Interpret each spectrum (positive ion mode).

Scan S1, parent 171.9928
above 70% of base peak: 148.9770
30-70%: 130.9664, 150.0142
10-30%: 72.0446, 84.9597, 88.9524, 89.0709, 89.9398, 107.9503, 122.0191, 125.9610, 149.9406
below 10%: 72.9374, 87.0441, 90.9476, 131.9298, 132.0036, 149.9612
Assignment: Likely inorganic or metal-containing ion. Retention 0.7 min.

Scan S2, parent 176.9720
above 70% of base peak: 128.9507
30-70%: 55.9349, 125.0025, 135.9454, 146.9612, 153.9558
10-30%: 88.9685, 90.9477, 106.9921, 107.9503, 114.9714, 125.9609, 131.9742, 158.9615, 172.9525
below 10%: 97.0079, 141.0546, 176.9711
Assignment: Likely inorganic or metal-containing ion. Retention 0.7 min.

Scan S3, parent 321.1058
above 70% of base peak: 321.1053 [C13H18N2NaO6+ (precursor)]
30-70%: 261.0842 [C11H14N2NaO4+ (C2H4O2 lost)]
10-30%: 84.0809 [C5H10N+], 86.0965 [C5H12N+], 116.0706 [C5H10NO2+], 267.1343
below 10%: 70.0653 [C4H8N+], 72.0810 [C4H10N+], 74.0603 [C3H8NO+], 110.0714, 143.0816 [C6H11N2O2+], 159.0922 [C10H11N2+], 161.0921 [C6H13N2O3+], 195.0876, 212.0900 [C8H15NNaO4+], 302.1204, 303.0972, 303.1303
Assignment: Tentative composition C13H18N2NaO6+. This ion alone may not settle the call. Retention 0.7 min.

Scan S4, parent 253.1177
above 70% of base peak: 120.0807 [C8H10N+], 148.1119 [C10H14N+], 166.0863 [C9H12NO2+ (C3H5NO2 lost)]
30-70%: 60.0448 [C2H6NO+], 84.0808 [C5H10N+], 140.0344 [C6H6NO3+]
10-30%: 105.0699 [C8H9+], 112.0756 [C6H10NO+], 192.1015 [C11H14NO2+ (CH3NO2 lost)], 202.9404, 207.1120 [C11H15N2O2+ (CH2O2 lost)], 236.1285, 253.1188 [C12H17N2O4+ (precursor)]
below 10%: 167.0893, 207.0768 [C10H11N2O3+ (C2H6O lost)], 225.0876 [C10H13N2O4+ (C2H4 lost)], 234.1136, 235.1085 [C12H15N2O3+ (H2O lost)]
Assignment: Tentatively Ser-phe, NC(CO)C(=O)NC(Cc1ccccc1)C(=O)O or a related isomer (C12H16N2O4, [M+H]+). Likely class: Carboxylic acids and derivatives. Retention 0.7 min.
Candidates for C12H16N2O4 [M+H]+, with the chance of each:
  Ser-phe, NC(CO)C(=O)NC(Cc1ccccc1)C(=O)O, p=59%
  other, p=41%

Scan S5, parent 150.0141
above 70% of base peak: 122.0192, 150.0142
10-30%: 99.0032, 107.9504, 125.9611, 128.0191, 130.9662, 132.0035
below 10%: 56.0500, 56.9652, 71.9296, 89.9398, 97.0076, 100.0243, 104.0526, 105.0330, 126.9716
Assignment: Precursor loses H2O to 132.0035, CO to 122.0192. Retention 0.7 min.

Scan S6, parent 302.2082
above 70% of base peak: 86.0964 [C5H12N+]
30-70%: 72.0810 [C4H10N+], 102.0913 [C5H12NO+], 185.1648 [C10H21N2O+]
10-30%: 84.0808 [C5H10N+], 116.0705 [C5H10NO2+], 123.1166 [C9H15+], 128.1067 [C7H14NO+], 213.1595 [C11H21N2O2+ (C3H7NO2 lost)]
below 10%: 70.0653 [C4H8N+], 110.0711, 114.0661 [C4H8N3O+], 130.0862 [C6H12NO2+], 132.0653, 147.1127, 189.1230 [C8H17N2O3+], 207.1494, 216.1022
Assignment: Tentative composition C14H28N3O4+. Retention 0.7 min.
Candidates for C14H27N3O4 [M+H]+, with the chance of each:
  Leu-Val-Ala, CC(C)CC(N)C(=O)NC(C(=O)NC(C)C(=O)O)C(C)C, p=9%
  Leu-Ala-Val, CC(C)CC(N)C(=O)NC(C)C(=O)NC(C(=O)O)C(C)C, p=8%
  Ile-Val-Ala, CCC(C)C(N)C(=O)NC(C(=O)NC(C)C(=O)O)C(C)C, p=6%
  Val-Leu-Ala, CC(C)CC(NC(=O)C(N)C(C)C)C(=O)NC(C)C(=O)O, p=6%
  Val-Ile-Ala, CCC(C)C(NC(=O)C(N)C(C)C)C(=O)NC(C)C(=O)O, p=6%
  other, p=65%

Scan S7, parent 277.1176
above 70% of base peak: 118.0863 [C5H12NO2+], 277.1179 [C14H17N2O4+ (precursor)]
30-70%: 100.0755 [C5H10NO+], 231.1132 [C13H15N2O2+ (CH2O2 lost)]
10-30%: 84.0810 [C5H10N+], 86.0964 [C5H12N+], 185.1070 [C12H13N2+ (C2H4O4 lost)], 213.9229
below 10%: 60.0449 [C2H6NO+], 70.0654 [C4H8N+], 72.0811 [C4H10N+], 130.0863 [C6H12NO2+], 136.0758 [C8H10NO+], 168.0803 [C12H10N+], 215.9011, 231.9563, 253.8811, 259.1642
Assignment: Tentative composition C14H17N2O4+. This spectrum alone may not be enough to confirm it. Retention 0.7 min.

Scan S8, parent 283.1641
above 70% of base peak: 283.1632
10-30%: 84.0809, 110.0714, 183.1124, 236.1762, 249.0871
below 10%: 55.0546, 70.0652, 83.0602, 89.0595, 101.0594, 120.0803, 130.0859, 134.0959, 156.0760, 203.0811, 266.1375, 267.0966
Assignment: Precursor loses NH3 to 266.1375. Low-mass fragments fit 134.0959 C9H12N+, 120.0803 C8H10N+, 89.0595 C4H9O2+, 84.0809 C5H10N+, 83.0602 C4H7N2+, 70.0652 C4H8N+, 55.0546 C4H7+. Commonly read as 84.0809 (lysine or pipecolate immonium), 70.0652 (proline immonium), though other structures fit. Retention 0.7 min.

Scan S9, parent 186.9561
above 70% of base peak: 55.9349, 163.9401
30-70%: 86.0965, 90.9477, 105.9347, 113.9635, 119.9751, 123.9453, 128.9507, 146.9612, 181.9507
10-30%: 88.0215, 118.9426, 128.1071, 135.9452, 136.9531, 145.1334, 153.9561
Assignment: Likely inorganic or metal-containing ion. Retention 0.7 min.

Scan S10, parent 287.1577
above 70% of base peak: 84.0808 [C5H10N+], 130.0862 [C6H12NO2+], 158.0924
30-70%: 116.0706 [C5H10NO2+], 147.1126 [C6H15N2O2+]
10-30%: 70.0655 [C4H8N+], 87.0441 [C4H7O2+], 102.0551 [C4H8NO2+], 129.1024 [C6H13N2O+], 144.1024 [C7H14NO2+], 196.1081
below 10%: 72.0811 [C4H10N+], 86.0967 [C5H12N+], 98.0601 [C5H8NO+], 177.1027 [C10H13N2O+], 205.1339 [C12H17N2O+ (CH6O4 lost)], 223.1443 [C12H19N2O2+ (CH2O2 + H2O lost)], 269.1495 [C13H21N2O4+ (H2O lost)]
Assignment: Tentative composition C13H23N2O5+. Retention 0.8 min.

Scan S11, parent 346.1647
above 70% of base peak: 346.1653 [C19H24NO5+ (precursor)]
30-70%: 285.1350 [C17H19NO3+•]
10-30%: 101.0598 [C5H9O2+], 246.1118 [C14H16NO3+]
below 10%: 55.0547 [C4H7+], 70.0653 [C4H8N+], 72.0810 [C4H10N+], 84.0808 [C5H10N+], 86.0963 [C5H12N+], 116.0703 [C5H10NO2+], 118.0857 [C5H12NO2+], 130.0866 [C6H12NO2+], 140.0692, 152.0566, 185.0833 [C12H11NO+•], 186.0911 [C12H12NO+], 284.1277 [C17H18NO3+ (C2H6O2 lost)], 286.1414
Assignment: Tentative composition C19H24NO5+. A better scan would help confirm this. Retention 0.8 min.
Candidates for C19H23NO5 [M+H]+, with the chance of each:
  COc1cccc(OC)c1OCCNCC1COc2ccccc2O1, p=21%
  other, p=79%

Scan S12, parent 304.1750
above 70% of base peak: 245.1282 [C14H17N2O2+ (CH5N3 lost)], 304.1761 [C15H22N5O2+ (precursor)]
30-70%: 86.0965 [C5H12N+], 159.1129 [C7H15N2O2+]
10-30%: 72.0811 [C4H10N+], 84.0808 [C5H10N+], 98.0601 [C5H8NO+], 132.1017 [C6H14NO2+], 187.0866 [C11H11N2O+], 217.1340 [C13H17N2O+ (C2H5N3O lost)], 253.8802, 287.1490 [C15H19N4O2+ (NH3 lost)]
below 10%: 70.0655 [C4H8N+], 84.0443 [C4H6NO+], 101.0598 [C5H9O2+], 116.0709 [C5H10NO2+], 173.0562, 200.1072 [C13H14NO+]
Assignment: Tentatively N=C(N)NCCCC1NC(=O)C(Cc2ccccc2)NC1=O or a related isomer (C15H21N5O2, [M+H]+). Likely class: Carboxylic acids and derivatives. Retention 0.8 min.
Candidates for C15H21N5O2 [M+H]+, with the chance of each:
  N=C(N)NCCCC1NC(=O)C(Cc2ccccc2)NC1=O, p=69%
  other, p=31%

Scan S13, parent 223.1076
above 70% of base peak: 120.0808 [C8H10N+]
30-70%: 166.0863 [C9H12NO2+ (C2H3NO lost)]
10-30%: 134.0601 [C8H8NO+ (C3H7NO2 lost)], 146.0636, 155.9748, 156.9825, 177.1023 [C10H13N2O+ (CH2O2 lost)], 177.9562, 200.9724
below 10%: 84.0809 [C5H10N+], 113.9637, 122.0965 [C8H12N+], 137.9643, 141.9585, 159.9691, 174.9930, 176.9807, 223.1091 [C11H15N2O3+ (precursor)]
Assignment: Likely Glycyl-phenylalanine, NCC(=O)NC(Cc1ccccc1)C(=O)O or a close isomer (C11H14N2O3, [M+H]+). Likely class: Carboxylic acids and derivatives. Retention 0.8 min.
Candidates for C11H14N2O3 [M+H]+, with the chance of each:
  Glycyl-phenylalanine, NCC(=O)NC(Cc1ccccc1)C(=O)O, p=85%
  other, p=15%

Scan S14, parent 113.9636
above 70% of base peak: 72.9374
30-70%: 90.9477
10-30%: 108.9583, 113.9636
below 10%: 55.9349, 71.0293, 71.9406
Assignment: Probably not a sample metabolite as such: iron adduct ion, FeC2H4NO+. Retention 0.8 min.

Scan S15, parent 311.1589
above 70% of base peak: 311.1595 [C15H23N2O5+ (precursor)]
30-70%: 84.0810 [C5H10N+]
10-30%: 70.0654 [C4H8N+], 130.0863 [C6H12NO2+], 140.0707 [C7H10NO2+], 156.0771
below 10%: 72.0810 [C4H10N+], 86.0968 [C5H12N+], 118.0862 [C5H12NO2+], 120.0805 [C8H10N+], 126.0912 [C7H12NO+], 136.0749 [C8H10NO+], 156.0117, 169.1332 [C9H17N2O+], 213.1235 [C10H17N2O3+ (C5H6O2 lost)], 250.8954, 284.7148, 288.9260
Assignment: Tentative composition C15H23N2O5+. Retention 0.9 min.

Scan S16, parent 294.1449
above 70% of base peak: 120.0808 [C8H10N+], 276.1339 [C14H18N3O3+ (H2O lost)]
30-70%: 70.0653 [C4H8N+], 83.0605 [C4H7N2+], 84.0445 [C4H6NO+], 84.0809 [C5H10N+], 166.0859 [C9H12NO2+], 206.1172 [C12H16NO2+ (C2H4N2O2 lost)], 231.1133 [C13H15N2O2+ (CH5NO2 lost)], 277.1181 [C14H17N2O4+ (NH3 lost)]
10-30%: 72.0811 [C4H10N+], 86.0965 [C5H12N+], 162.0907 [C10H12NO+]
below 10%: 101.9922, 112.0870 [C5H10N3+], 136.0757 [C8H10NO+], 141.0663 [C6H9N2O2+], 248.1315
Assignment: Tentatively Gln-Phe, NC(=O)CCC(N)C(=O)NC(Cc1ccccc1)C(=O)O or a related isomer (C14H19N3O4, [M+H]+). Likely class: Carboxylic acids and derivatives. Retention 0.9 min.
Candidates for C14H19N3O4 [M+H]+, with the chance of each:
  Gln-Phe, NC(=O)CCC(N)C(=O)NC(Cc1ccccc1)C(=O)O, p=66%
  other, p=34%

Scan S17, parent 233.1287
above 70% of base peak: 233.1284 [C13H17N2O2+ (precursor)]
30-70%: 133.0760 [C8H9N2+]
10-30%: 72.0811 [C4H10N+], 73.0845, 74.0603 [C3H8NO+], 84.9596, 86.0966 [C5H12N+], 87.0997, 101.0597 [C5H9O2+], 132.1019, 186.9675, 210.9506
below 10%: 55.0547 [C4H7+], 83.0492 [C5H7O+], 84.0808 [C5H10N+], 176.9380, 204.9333, 204.9784
Assignment: Tentative composition C13H17N2O2+. Retention 0.9 min.

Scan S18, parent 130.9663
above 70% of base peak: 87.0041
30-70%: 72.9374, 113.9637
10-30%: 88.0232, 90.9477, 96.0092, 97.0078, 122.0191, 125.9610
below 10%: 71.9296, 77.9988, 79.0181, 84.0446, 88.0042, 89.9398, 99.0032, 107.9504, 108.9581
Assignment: Probably not a sample metabolite as such: iron adduct ion, FeC2H5NO2+. Retention 0.9 min.

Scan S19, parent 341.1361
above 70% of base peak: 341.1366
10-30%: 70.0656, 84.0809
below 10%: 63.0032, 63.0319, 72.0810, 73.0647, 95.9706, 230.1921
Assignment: Low-mass fragments fit 84.0809 C5H10N+, 72.0810 C4H10N+, 70.0656 C4H8N+. Commonly read as 84.0809 (lysine or pipecolate immonium), 70.0656 (proline immonium), though other structures fit. Retention 0.9 min.

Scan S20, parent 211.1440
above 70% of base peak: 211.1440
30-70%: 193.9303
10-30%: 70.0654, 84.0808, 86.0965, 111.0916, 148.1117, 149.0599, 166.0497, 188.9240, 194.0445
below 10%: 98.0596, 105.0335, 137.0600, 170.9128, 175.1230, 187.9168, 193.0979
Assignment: Tentative composition C11H19N2O2+. Retention 0.9 min.

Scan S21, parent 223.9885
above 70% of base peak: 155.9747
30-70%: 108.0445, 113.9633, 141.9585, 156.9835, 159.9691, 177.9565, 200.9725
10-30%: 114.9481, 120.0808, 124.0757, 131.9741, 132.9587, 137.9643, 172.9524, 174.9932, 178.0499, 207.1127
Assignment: Likely inorganic or metal-containing ion. Retention 0.9 min.

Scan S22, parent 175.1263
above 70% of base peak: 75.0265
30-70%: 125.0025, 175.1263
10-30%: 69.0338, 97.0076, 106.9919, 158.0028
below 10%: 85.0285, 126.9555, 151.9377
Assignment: Likely formula C8H18N2S ([M+H]+, ion C8H19N2S+). Retention 1.0 min.

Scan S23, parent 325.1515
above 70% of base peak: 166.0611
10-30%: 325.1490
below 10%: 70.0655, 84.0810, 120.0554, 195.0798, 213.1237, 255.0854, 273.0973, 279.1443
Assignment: Ranked ion formulas (unconfirmed): C14H21N4O5+ 0.15. Low-mass fragments fit 120.0554 C6H6N3+, 84.0810 C5H10N+, 70.0655 C4H8N+. Retention 1.0 min.

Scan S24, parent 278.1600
above 70% of base peak: 242.1380 [C12H20NO4+ (2 H2O lost)]
30-70%: 213.9223, 260.1487 [C12H22NO5+ (H2O lost)]
10-30%: 70.0653 [C4H8N+], 84.0809 [C5H10N+], 86.0965 [C5H12N+], 120.0806 [C8H10N+], 149.0234 [C8H5O3+], 179.0814, 182.1172 [C10H16NO2+ (C2H8O4 lost)], 200.1282 [C10H18NO3+ (C2H6O3 lost)], 224.1290 [C12H18NO3+ (3 H2O lost)], 237.9088
below 10%: 116.0700 [C5H10NO2+], 137.0459, 146.1171 [C7H16NO2+], 185.1062, 261.1246
Assignment: Tentative composition C12H24NO6+. Retention 1.0 min.

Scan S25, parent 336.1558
above 70% of base peak: 276.1335 [C14H18N3O3+ (C2H4O2 lost)]
30-70%: 70.0654 [C4H8N+], 84.0808 [C5H10N+], 116.0703 [C5H10NO2+], 258.1232 [C14H16N3O2+ (C2H6O3 lost)], 300.1331 [C16H18N3O3+ (2 H2O lost)], 318.1447 [C16H20N3O4+ (H2O lost)], 336.1551 [C16H22N3O5+ (precursor)]
10-30%: 72.0810 [C4H10N+], 86.0964 [C5H12N+], 130.0866 [C6H12NO2+], 146.0594 [C9H8NO+], 188.0700 [C11H10NO2+], 193.0976 [C10H13N2O2+], 246.1220
below 10%: 91.9261, 120.8893, 229.0972 [C13H13N2O2+]
Assignment: Likely formula C16H21N3O5 ([M+H]+, ion C16H22N3O5+). Likely class: Carboxylic acids and derivatives. A better scan would help confirm this. Retention 1.0 min.
Candidates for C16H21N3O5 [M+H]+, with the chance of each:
  Gly-Tyr-Pro, NCC(=O)NC(Cc1ccc(O)cc1)C(=O)N1CCCC1C(=O)O, p=39%
  other, p=61%

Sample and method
Organism or sample type: Mus musculus
MS platform: Q Exactive
Preparation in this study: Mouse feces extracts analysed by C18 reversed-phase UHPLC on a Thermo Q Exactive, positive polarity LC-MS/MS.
Sample: genotype: wild type; material: feces; medium: normal chow diet
Title: SEED - Fpr1
